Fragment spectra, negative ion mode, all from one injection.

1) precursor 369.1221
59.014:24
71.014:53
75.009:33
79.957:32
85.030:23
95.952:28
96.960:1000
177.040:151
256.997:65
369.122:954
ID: Low-mass fragments fit 71.014 C3H3O2-. Ranked ion formulas (unconfirmed): C14H25O9S- (score 0.30, explains 77%). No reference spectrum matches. Energy setting: 27.5.

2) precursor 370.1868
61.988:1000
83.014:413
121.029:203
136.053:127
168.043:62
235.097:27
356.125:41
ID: Ranked ion formulas (unconfirmed): C18H28NO7- (score 0.88, explains 83%). Assuming C18H28NO7-: peaks explained: 121.029 C7H5O2-, 83.014 C4H3O2-. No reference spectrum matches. Energy setting: 27.5.

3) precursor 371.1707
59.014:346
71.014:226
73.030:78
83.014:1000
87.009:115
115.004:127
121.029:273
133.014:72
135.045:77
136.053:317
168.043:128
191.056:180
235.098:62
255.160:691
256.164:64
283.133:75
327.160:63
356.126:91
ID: Ion C18H27O8-, likely [M-H]- of C18H28O8; structure open. Confidence 0.84. Energy setting: 27.5.
Peaks:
255.160: C14H23O4-
235.098: C13H15O4-
191.056: C7H11O6-
168.043: C8H8O4-•
136.053: C8H8O2-•
135.045: C8H7O2-
133.014: C4H5O5-
121.029: C7H5O2-
115.004: C4H3O4-
87.009: C3H3O3-
83.014: C4H3O2-
73.030: C3H5O2-
71.014: C3H3O2-
59.014: C2H3O2-

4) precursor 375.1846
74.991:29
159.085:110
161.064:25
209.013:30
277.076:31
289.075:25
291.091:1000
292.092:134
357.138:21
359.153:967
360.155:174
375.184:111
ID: Ranked ion formulas (unconfirmed): C20H28N2O3P- (score 0.50, explains 56%); C21H28ClN2O2- (score 0.13, explains 54%). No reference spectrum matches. Energy setting: 27.5.

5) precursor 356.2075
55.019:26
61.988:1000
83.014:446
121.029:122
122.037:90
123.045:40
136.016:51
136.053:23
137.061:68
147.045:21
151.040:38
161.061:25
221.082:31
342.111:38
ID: Ranked ion formulas (unconfirmed): C18H30NO6- (score 0.84, explains 72%). Assuming C18H30NO6-: peaks explained: 137.061 C8H9O2-, 123.045 C7H7O2-, 121.029 C7H5O2-, 83.014 C4H3O2-. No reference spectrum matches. Energy setting: 27.5.

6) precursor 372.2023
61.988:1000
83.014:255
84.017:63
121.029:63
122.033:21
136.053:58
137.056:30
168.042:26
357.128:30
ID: Ranked ion formulas (unconfirmed): C18H30NO7- (score 0.61, explains 65%). Assuming C18H30NO7-: fragments: 121.029 C7H5O2-, 83.014 C4H3O2-. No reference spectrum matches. Energy setting: 27.5.

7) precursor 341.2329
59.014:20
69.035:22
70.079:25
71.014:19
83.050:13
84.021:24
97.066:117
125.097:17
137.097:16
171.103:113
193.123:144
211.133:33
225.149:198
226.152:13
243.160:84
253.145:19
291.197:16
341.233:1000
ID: Tentatively the lipid FA 18:2;O3 methyl ester (C19H34O5, [M-H]-). Confidence 0.57. Energy setting: 27.5.
Peaks:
341.233: precursor
291.197: C18H27O3- (CH6O2 lost)
253.145: C14H21O4- (C5H12O lost)
243.160: C13H23O4- (C6H10O lost)
225.149: C13H21O3-
193.123: C12H17O2-
171.103: C9H15O3-
137.097: C9H13O-
125.097: C8H13O-
97.066: C6H9O-
83.050: C5H7O-
71.014: C3H3O2-
69.035: C4H5O-
59.014: C2H3O2-

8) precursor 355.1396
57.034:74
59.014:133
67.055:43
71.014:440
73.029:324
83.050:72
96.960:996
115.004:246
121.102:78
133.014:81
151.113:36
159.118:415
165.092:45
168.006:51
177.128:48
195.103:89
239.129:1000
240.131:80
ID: Best ion formula, uncertain: C17H23O8-. Confidence 0.83. Energy setting: 27.5.
Peaks:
239.129: C13H19O4-
195.103: C11H15O3-
177.128: C12H17O-
165.092: C10H13O2-
159.118: C12H15-
133.014: C4H5O5-
121.102: C9H13-
115.004: C4H3O4-
83.050: C5H7O-
73.029: C3H5O2-
71.014: C3H3O2-
67.055: C5H7-
59.014: C2H3O2-
57.034: C3H5O-

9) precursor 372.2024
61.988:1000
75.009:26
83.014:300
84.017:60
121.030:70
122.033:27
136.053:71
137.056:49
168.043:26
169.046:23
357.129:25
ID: Ranked ion formulas (unconfirmed): C18H30NO7- (score 0.80, explains 61%). Assuming C18H30NO7-: peaks explained: 121.030 C7H5O2-, 83.014 C4H3O2-. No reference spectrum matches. Energy setting: 27.5.

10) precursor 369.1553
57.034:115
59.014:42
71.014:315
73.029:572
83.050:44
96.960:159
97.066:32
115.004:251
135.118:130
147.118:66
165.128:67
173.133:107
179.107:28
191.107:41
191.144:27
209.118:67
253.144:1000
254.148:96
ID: Composition C18H25O8-; not identified further. Confidence 0.95. Energy setting: 27.5.
Peaks:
209.118: C12H17O3-
173.133: C13H17-
165.128: C11H17O-
147.118: C11H15-
135.118: C10H15-
115.004: C4H3O4-
83.050: C5H7O-
73.029: C3H5O2-
71.014: C3H3O2-
59.014: C2H3O2-
57.034: C3H5O-

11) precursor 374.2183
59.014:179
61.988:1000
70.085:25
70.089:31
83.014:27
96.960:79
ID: Low-mass fragments fit 59.014 C2H3O2-. Ranked ion formulas (unconfirmed): C18H32NO7- (score 0.87, explains 54%). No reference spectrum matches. Energy setting: 27.5.

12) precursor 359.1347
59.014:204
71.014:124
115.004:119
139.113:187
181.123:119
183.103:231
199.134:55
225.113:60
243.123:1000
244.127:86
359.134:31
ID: Ion C16H23O9-, likely [M-H]- of C16H24O9; structure open. Energy setting: 27.5.

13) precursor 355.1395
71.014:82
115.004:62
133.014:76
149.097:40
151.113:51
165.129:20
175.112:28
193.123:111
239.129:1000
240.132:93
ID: Ion C17H23O8-, likely [M-H]- of C17H24O8; structure open. Confidence 0.78. Energy setting: 27.5.
Peaks:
239.129: C13H19O4-
193.123: C12H17O2-
151.113: C10H15O-
149.097: C10H13O-
133.014: C4H5O5-
115.004: C4H3O4-
71.014: C3H3O2-

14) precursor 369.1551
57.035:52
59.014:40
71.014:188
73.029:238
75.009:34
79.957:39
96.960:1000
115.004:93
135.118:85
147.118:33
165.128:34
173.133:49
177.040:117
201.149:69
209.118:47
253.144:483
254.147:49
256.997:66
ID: Ion C18H25O8-, likely [M-H]- of C18H26O8; structure open. Confidence 0.91. Energy setting: 27.5.
Peaks:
253.144: C14H21O4-
201.149: C11H21O3-
177.040: C6H9O6-
173.133: C13H17-
135.118: C10H15-
115.004: C4H3O4-
73.029: C3H5O2-
71.014: C3H3O2-
59.014: C2H3O2-
57.035: C3H5O-

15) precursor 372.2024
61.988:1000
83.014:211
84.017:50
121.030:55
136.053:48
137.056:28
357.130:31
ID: Ranked ion formulas (unconfirmed): C18H30NO7- (score 0.81, explains 62%). Assuming C18H30NO7-: peaks explained: 121.030 C7H5O2-, 83.014 C4H3O2-. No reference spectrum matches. Energy setting: 27.5.

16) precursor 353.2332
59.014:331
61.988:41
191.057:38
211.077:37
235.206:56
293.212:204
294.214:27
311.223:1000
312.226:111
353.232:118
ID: Composition C20H33O5-; not identified further. Energy setting: 27.5.

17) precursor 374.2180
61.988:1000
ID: Best ion formula, uncertain: C18H32NO7-. Confidence 0.89. Energy setting: 27.5.

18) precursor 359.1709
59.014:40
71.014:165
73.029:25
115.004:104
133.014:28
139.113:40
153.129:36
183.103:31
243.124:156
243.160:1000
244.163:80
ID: Ion C17H27O8-, likely [M-H]- of C17H28O8; structure open. Energy setting: 27.5.

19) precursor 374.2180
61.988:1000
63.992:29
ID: Best ion formula, uncertain: C18H32NO7-. Confidence 0.81. Energy setting: 27.5.

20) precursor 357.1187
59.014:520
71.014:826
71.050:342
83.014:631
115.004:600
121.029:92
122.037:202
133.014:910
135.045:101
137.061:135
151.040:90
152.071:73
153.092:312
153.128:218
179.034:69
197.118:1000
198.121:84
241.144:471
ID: Best ion formula, uncertain: C16H21O9-. Confidence 0.83. Energy setting: 27.5.
Peaks:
241.144: C13H21O4-
197.118: C11H17O3-
153.128: C10H17O-
153.092: C9H13O2-
151.040: C8H7O3-
137.061: C8H9O2-
135.045: C8H7O2-
133.014: C4H5O5-
122.037: C7H6O2-•
121.029: C7H5O2-
115.004: C4H3O4-
83.014: C4H3O2-
71.050: C4H7O-
71.014: C3H3O2-
59.014: C2H3O2-

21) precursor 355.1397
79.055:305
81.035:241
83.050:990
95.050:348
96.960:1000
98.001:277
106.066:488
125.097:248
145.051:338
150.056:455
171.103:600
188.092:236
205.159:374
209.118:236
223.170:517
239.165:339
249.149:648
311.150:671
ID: Ion C17H23O8-, likely [M-H]- of C17H24O8; structure open. Confidence 0.95. Energy setting: 27.5.
Peaks:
239.165: C14H23O3-
223.170: C14H23O2-
171.103: C9H15O3-
145.051: C6H9O4-
125.097: C8H13O-
98.001: C4H2O3-•
95.050: C6H7O-
83.050: C5H7O-
81.035: C5H5O-
79.055: C6H7-

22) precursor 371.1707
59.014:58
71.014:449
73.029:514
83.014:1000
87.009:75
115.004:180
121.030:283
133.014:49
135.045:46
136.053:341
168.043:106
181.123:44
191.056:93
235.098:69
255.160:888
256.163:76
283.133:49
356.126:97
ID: Ion C18H27O8-, likely [M-H]- of C18H28O8; structure open. Confidence 0.84. Energy setting: 27.5.
Peaks:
255.160: C14H23O4-
235.098: C13H15O4-
191.056: C7H11O6-
181.123: C11H17O2-
168.043: C8H8O4-•
136.053: C8H8O2-•
135.045: C8H7O2-
133.014: C4H5O5-
121.030: C7H5O2-
115.004: C4H3O4-
87.009: C3H3O3-
83.014: C4H3O2-
73.029: C3H5O2-
71.014: C3H3O2-
59.014: C2H3O2-

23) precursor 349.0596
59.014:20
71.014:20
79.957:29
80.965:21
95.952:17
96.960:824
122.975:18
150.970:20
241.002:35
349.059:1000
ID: Tentatively O=S(=O)(O)OC1C(CO)OC(OCc2ccccc2)C(O)C1O or a related isomer (C13H18O9S, [M-H]-). Confidence 0.51. Energy setting: 27.5.
Peaks:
349.059: precursor
241.002: C6H9O8S-
96.960: HO4S-
Ranked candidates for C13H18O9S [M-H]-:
O=S(=O)(O)OC1C(CO)OC(OCc2ccccc2)C(O)C1O (0.10)
O=S(=O)(O)OCC1OC(OCc2ccccc2)C(O)C(O)C1O (0.06)
something else (0.84)

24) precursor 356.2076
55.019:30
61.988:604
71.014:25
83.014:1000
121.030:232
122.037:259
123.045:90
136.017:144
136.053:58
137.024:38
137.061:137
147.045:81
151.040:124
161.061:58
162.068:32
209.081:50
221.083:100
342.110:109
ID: Ranked ion formulas (unconfirmed): C18H30NO6- (score 0.85, explains 85%). Assuming C18H30NO6-: assigned ions: 161.061 C10H9O2-, 151.040 C8H7O3-, 147.045 C9H7O2-, 137.061 C8H9O2-, 123.045 C7H7O2-, 121.030 C7H5O2-, 83.014 C4H3O2-. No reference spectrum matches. Energy setting: 27.5.

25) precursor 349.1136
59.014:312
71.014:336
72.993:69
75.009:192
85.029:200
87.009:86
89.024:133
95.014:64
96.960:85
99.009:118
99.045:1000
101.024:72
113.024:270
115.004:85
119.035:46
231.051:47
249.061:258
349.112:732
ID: Low-mass fragments fit 115.004 C4H3O4-, 113.024 C5H5O3-, 101.024 C4H5O3-, 99.045 C5H7O2-, 99.009 C4H3O3-, 95.014 C5H3O2-, 89.024 C3H5O3-, 87.009 C3H3O3-, 85.029 C4H5O2-, 75.009 C2H3O3-, 72.993 C2HO3-, 71.014 C3H3O2-, 59.014 C2H3O2-. No formula scored well. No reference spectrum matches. Energy setting: 27.5.

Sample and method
Study organism: Solanum nigrum
MS platform: Q Exactive
Title: Reference metabolome of Solanum nigrum, several tissues, redundant spectra removed
